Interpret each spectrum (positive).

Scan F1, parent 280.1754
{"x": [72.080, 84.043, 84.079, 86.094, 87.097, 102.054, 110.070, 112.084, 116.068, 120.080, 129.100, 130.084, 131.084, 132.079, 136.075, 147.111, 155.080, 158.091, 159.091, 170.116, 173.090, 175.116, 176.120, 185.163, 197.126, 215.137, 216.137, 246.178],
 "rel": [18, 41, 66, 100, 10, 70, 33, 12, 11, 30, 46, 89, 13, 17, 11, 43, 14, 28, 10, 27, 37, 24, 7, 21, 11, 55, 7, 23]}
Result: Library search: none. Formula: undetermined. By mass alone: 116.068 C5H10NO2+, 102.054 C4H8NO2+, 86.094 C5H12N+, 84.079 C5H10N+, 72.080 C4H10N+. Possible markers: 86.094 (leucine or isoleucine immonium), 84.079 (lysine or pipecolate immonium). Retention time: 0.9 min.

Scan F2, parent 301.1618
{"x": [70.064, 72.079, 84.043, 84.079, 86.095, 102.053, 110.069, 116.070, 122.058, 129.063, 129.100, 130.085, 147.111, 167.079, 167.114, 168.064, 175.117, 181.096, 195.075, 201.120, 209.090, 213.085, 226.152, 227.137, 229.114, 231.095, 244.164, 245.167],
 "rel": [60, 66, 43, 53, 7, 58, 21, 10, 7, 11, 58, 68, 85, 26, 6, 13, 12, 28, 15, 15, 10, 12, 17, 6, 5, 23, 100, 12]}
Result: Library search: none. Formula: undetermined. By mass alone: 116.070 C5H10NO2+, 102.053 C4H8NO2+, 86.095 C5H12N+, 84.079 C5H10N+, 72.079 C4H10N+, 70.064 C4H8N+. Possible markers: 84.079 (lysine or pipecolate immonium), 70.064 (proline immonium). Retention time: 0.4 min.

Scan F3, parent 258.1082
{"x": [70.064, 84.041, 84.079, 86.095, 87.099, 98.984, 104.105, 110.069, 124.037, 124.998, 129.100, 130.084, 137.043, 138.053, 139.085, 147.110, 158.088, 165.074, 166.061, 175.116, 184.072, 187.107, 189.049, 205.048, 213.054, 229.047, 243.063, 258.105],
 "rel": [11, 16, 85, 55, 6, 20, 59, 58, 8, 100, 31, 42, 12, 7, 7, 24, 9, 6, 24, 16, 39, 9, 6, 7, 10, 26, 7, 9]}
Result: Tentative composition C8H21NO6P+. Likely class: Glycerophospholipids. Retention time: 0.3 min.
Peak assignments: 70.064 C4H8N+ (C4H13O6P lost) | 84.079 C5H10N+ (C3H11O6P lost) | 86.095 C5H12N+ (C3H9O6P lost) | 98.984 H4O4P+ (C8H17NO2 lost) | 104.105 C5H14NO+ (C3H7O5P lost) | 124.037 C6H6NO2+ (C2H15O4P lost) | 124.998 C2H6O4P+ (C6H15NO2 lost) | 130.084 C6H12NO2+ (C2H9O4P lost) | 138.053 C7H8NO2+ (CH13O4P lost) | 166.061 C5H13NO3P+ (C3H8O3 lost) | 184.072 C5H15NO4P+ (C3H6O2 lost) | 189.049 C4H14O6P+ (C4H7N lost) | 258.105 C8H21NO6P+ precursor

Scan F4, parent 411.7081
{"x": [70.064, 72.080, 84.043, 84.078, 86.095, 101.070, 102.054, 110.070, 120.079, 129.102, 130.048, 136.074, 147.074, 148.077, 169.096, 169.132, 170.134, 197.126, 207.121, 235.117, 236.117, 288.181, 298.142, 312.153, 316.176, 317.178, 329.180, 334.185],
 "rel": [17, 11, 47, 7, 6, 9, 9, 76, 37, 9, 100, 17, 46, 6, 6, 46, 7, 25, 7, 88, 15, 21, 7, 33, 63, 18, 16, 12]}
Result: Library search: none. Formula: undetermined. By mass alone: 102.054 C4H8NO2+, 101.070 C4H9N2O+, 86.095 C5H12N+, 84.078 C5H10N+, 72.080 C4H10N+, 70.064 C4H8N+. Possible markers: 70.064 (proline immonium). Retention time: 0.7 min.

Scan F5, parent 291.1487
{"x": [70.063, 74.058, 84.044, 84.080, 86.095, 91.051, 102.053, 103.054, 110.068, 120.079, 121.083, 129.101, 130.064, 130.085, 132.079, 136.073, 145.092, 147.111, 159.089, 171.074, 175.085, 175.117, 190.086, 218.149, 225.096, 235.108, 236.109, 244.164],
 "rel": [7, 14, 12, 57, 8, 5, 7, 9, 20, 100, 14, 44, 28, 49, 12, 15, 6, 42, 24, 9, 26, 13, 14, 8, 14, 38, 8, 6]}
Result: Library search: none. Formula: undetermined. By mass alone: 102.053 C4H8NO2+, 86.095 C5H12N+, 84.080 C5H10N+, 74.058 C3H8NO+, 70.063 C4H8N+. Possible markers: 84.080 (lysine or pipecolate immonium). Retention time: 0.6 min.

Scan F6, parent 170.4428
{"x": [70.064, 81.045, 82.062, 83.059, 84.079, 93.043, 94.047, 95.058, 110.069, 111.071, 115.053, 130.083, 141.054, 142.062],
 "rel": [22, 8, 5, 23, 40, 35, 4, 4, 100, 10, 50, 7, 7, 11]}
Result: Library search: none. Formula: undetermined. Retention time: 0.9 min.

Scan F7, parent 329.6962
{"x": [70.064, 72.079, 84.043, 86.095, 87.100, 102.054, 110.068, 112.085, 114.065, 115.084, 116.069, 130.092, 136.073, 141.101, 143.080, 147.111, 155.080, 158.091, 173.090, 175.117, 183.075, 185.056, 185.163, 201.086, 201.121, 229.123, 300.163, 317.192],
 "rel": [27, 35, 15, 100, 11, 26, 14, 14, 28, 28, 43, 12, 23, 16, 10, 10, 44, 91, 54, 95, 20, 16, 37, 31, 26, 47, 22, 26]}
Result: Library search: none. Formula: undetermined. By mass alone: 116.069 C5H10NO2+, 115.084 C5H11N2O+, 102.054 C4H8NO2+, 86.095 C5H12N+, 72.079 C4H10N+, 70.064 C4H8N+. Possible markers: 86.095 (leucine or isoleucine immonium), 70.064 (proline immonium). Retention time: 0.7 min.

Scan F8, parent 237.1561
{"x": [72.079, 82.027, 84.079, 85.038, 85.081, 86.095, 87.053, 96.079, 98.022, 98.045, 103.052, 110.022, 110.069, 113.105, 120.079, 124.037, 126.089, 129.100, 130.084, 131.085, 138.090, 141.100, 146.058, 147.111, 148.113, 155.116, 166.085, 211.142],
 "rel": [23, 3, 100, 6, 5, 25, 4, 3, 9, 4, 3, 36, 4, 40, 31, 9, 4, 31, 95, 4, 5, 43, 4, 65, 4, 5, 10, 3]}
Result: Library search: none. Formula candidates: C13H21N2O2+ 0.13. By mass alone: 113.105 C6H13N2+, 86.095 C5H12N+, 85.038 C3H5N2O+, 84.079 C5H10N+, 72.079 C4H10N+. Possible markers: 86.095 (leucine or isoleucine immonium), 84.079 (lysine or pipecolate immonium). Retention time: 0.6 min.

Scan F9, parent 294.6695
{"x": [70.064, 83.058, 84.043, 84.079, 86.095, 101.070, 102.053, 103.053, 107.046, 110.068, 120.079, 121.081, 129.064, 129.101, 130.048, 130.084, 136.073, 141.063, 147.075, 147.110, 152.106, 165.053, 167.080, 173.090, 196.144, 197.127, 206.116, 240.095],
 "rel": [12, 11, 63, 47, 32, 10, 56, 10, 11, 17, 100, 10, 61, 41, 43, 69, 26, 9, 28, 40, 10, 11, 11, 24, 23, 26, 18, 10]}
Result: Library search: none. Formula: undetermined. By mass alone: 86.095 C5H12N+, 84.079 C5H10N+, 70.064 C4H8N+. Possible markers: 86.095 (leucine or isoleucine immonium), 84.079 (lysine or pipecolate immonium). Retention time: 0.4 min.

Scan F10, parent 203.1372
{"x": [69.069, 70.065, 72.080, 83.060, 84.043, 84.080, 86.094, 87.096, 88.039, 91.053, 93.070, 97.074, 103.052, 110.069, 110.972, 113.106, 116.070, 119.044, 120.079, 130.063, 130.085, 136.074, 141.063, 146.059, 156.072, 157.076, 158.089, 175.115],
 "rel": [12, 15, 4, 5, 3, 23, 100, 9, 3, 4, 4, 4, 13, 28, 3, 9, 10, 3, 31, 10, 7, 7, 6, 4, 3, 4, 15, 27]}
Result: Ion C9H19N2O3+, likely [M+H]+ of C9H18N2O3; structure open. Likely class: Carboxylic acids and derivatives. Retention time: 0.4 min.
Peak assignments: 69.069 C5H9+ (C4H10N2O3 lost) | 70.065 C4H8N+ (C5H11NO3 lost) | 83.060 C4H7N2+ (C5H12O3 lost) | 84.080 C5H10N+ (C4H9NO3 lost) | 86.094 C5H12N+ (C4H7NO3 lost) | 93.070 C7H9+ (C2H10N2O3 lost) | 97.074 C5H9N2+ (C4H10O3 lost) | 103.052 C8H7+ (CH12N2O3 lost) | 113.106 C6H13N2+ (C3H6O3 lost) | 116.070 C5H10NO2+ (C4H9NO lost) | 130.085 C6H12NO2+ (C3H7NO lost) | 141.063 C6H9N2O2+ (C3H10O lost)

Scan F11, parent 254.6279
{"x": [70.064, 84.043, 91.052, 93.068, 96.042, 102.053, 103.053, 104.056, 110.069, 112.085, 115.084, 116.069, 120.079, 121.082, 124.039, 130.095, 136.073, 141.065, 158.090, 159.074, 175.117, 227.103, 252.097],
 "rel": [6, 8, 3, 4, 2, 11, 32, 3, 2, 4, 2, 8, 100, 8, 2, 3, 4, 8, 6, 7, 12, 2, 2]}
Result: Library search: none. Formula: undetermined. Retention time: 0.5 min.

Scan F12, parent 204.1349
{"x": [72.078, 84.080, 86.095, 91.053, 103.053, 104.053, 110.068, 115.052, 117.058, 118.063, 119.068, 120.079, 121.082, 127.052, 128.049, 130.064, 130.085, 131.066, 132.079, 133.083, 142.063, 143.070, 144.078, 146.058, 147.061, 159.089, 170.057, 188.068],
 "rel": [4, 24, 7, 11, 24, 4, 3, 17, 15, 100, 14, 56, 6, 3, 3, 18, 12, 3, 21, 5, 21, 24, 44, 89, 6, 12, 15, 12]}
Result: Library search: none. Formula candidates: C13H18NO+ 0.41. By mass alone: 86.095 C5H12N+, 84.080 C5H10N+. Possible markers: 84.080 (lysine or pipecolate immonium). Retention time: 0.8 min.

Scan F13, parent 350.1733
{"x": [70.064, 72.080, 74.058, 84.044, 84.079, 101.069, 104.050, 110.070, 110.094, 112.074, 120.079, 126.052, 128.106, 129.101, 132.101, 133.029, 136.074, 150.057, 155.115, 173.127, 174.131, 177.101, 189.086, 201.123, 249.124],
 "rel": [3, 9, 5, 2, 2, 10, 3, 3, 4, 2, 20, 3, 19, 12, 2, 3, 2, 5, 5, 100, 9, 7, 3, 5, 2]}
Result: Tentatively Thr-Val-Met, CSCCC(NC(=O)C(NC(=O)C(N)C(C)O)C(C)C)C(=O)O or a related isomer (C14H27N3O5S, [M+H]+). Retention time: 0.9 min.
Peak assignments: 72.080 C4H10N+ | 74.058 C3H8NO+ | 101.069 C4H9N2O+ | 128.106 C7H14NO+ | 150.057 C5H12NO2S+ | 173.127 C8H17N2O2+ (C6H11NO3S lost) | 177.101 C10H13N2O+ (C4H15NO4S lost) | 201.123 C9H17N2O3+ (C5H11NO2S lost)
Structure candidates for C14H27N3O5S [M+H]+, most likely first: Thr-Val-Met, CSCCC(NC(=O)C(NC(=O)C(N)C(C)O)C(C)C)C(=O)O: 52% | something else: 48%

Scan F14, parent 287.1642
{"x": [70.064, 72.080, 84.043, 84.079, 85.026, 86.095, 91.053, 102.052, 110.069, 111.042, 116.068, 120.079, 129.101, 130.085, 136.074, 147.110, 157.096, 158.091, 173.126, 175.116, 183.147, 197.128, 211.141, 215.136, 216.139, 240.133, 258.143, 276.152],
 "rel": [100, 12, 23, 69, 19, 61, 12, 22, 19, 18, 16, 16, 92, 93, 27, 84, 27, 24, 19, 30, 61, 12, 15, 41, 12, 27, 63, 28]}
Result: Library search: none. Formula: undetermined. By mass alone: 147.110 C6H15N2O2+, 116.068 C5H10NO2+, 102.052 C4H8NO2+, 86.095 C5H12N+, 84.079 C5H10N+, 72.080 C4H10N+, 70.064 C4H8N+. Possible markers: 86.095 (leucine or isoleucine immonium), 84.079 (lysine or pipecolate immonium), 70.064 (proline immonium). Retention time: 0.5 min.

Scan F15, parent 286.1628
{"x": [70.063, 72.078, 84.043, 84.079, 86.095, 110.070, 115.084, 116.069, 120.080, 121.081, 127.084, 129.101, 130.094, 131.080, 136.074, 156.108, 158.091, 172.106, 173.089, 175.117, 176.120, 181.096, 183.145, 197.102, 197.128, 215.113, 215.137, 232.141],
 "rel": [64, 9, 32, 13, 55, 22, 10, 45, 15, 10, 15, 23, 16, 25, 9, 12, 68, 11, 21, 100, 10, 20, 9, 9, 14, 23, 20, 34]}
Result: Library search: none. Formula: undetermined. By mass alone: 116.069 C5H10NO2+, 115.084 C5H11N2O+, 86.095 C5H12N+, 84.079 C5H10N+, 70.063 C4H8N+. Possible markers: 86.095 (leucine or isoleucine immonium), 70.063 (proline immonium). Retention time: 0.7 min.

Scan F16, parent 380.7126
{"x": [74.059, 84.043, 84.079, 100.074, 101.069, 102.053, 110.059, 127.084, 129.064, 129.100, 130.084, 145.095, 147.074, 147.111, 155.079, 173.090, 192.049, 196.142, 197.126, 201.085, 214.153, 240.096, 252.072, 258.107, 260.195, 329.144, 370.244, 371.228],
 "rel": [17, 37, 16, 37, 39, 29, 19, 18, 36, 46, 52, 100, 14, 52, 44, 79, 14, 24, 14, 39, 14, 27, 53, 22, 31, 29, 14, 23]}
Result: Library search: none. Formula: undetermined. By mass alone: 147.074 C5H11N2O3+, 102.053 C4H8NO2+, 101.069 C4H9N2O+, 84.079 C5H10N+, 74.059 C3H8NO+. Possible markers: 84.079 (lysine or pipecolate immonium). Retention time: 0.6 min.

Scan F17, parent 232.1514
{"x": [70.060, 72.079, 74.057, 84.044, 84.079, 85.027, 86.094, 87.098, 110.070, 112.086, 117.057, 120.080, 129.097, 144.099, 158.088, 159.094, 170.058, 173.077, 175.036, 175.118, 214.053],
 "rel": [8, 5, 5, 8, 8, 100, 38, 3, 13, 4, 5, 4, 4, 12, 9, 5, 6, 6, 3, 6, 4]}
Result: The ion is C11H22NO4+. This scan alone may not settle the call. Retention time: 0.7 min.
Peak assignments: 72.079 C4H10N+ (C7H12O4 lost) | 84.044 C4H6NO+ (C7H16O3 lost) | 84.079 C5H10N+ (C6H12O4 lost) | 85.027 C4H5O2+ (C7H17NO2 lost) | 144.099 C7H14NO2+ (C4H8O2 lost)

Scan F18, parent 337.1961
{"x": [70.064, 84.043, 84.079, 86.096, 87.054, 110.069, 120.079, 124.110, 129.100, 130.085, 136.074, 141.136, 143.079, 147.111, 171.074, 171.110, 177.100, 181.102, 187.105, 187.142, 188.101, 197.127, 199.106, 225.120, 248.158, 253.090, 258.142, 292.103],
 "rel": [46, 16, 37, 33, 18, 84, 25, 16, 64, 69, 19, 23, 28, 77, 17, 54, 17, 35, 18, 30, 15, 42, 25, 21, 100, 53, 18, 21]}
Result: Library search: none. Formula: undetermined. By mass alone: 141.136 C8H17N2+, 87.054 C3H7N2O+, 86.096 C5H12N+, 84.079 C5H10N+, 70.064 C4H8N+. Possible markers: 86.096 (leucine or isoleucine immonium), 84.079 (lysine or pipecolate immonium), 70.064 (proline immonium). Retention time: 0.7 min.

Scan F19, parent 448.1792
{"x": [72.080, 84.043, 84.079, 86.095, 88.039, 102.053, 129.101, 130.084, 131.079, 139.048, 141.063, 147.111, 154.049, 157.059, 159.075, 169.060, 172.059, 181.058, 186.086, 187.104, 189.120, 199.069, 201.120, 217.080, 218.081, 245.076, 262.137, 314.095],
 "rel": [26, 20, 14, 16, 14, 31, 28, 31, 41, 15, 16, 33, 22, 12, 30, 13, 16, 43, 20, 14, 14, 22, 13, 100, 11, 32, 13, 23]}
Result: Tentative composition C20H26N5O7+. This spectrum alone may not be enough to confirm it. Retention time: 0.6 min.
Peak assignments: 72.080 C4H10N+ | 84.079 C5H10N+ | 86.095 C5H12N+ | 88.039 C3H6NO2+ | 130.084 C6H12NO2+ | 131.079 C5H11N2O2+ | 147.111 C6H15N2O2+ | 154.049 C7H8NO3+ | 157.059 C6H9N2O3+ | 159.075 C6H11N2O3+ | 169.060 C7H9N2O3+ | 181.058 C8H9N2O3+ | 186.086 C7H12N3O3+ | 199.069 C8H11N2O4+ | 217.080 C8H13N2O5+ | 245.076 C9H13N2O6+ | 262.137 C10H20N3O5+ (C10H6N2O2 lost) | 314.095 C12H16N3O7+ (C8H10N2 lost)
Structure candidates for C20H25N5O7 [M+H]+, most likely first: NC(Cc1cnc[nH]1)C(=O)NC(Cc1ccc(O)cc1)C(=O)NC(CCC(=O)O)C(=O)O: 30% | something else: 70%

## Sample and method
Organism or sample type: Mus musculus
Instrument: maXis
Study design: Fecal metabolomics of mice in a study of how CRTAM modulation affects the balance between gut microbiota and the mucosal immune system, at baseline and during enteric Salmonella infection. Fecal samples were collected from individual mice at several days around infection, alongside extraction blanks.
Sample metadata: method: C18 reverse phase, positive ESI, Bruker maXis Impact; sex: female; treatment: Salmonella infection; material: feces; time: day 15; extract: 50% methanol; health: unhealthy (Salmonella infected)
Study: SEED - Mouse Fecal Samples
Keywords: mouse, fecal, CMI, SEED
Repository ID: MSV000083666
